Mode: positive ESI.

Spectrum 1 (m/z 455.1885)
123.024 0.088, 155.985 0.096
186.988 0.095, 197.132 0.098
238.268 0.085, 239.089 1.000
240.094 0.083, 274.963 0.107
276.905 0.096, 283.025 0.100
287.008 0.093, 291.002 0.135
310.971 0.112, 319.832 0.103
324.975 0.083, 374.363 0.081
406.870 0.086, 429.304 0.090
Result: [2M+Na]+ of C10H16O5; best candidate, uncertain: Lactone G (AA-DEG), O=C1CCCCC(=O)OCCOCCO1. This ion alone may not settle the call. RT = 3.2 min.
Peak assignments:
m/z 239.089 C10H16NaO5+

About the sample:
Species: Homo sapiens
Mass spectrometer: maXis
Study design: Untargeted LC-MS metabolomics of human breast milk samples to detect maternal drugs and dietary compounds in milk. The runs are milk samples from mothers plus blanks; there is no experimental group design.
Method: RPLC positive mode, maXis impact HD
Material: breast milk
Data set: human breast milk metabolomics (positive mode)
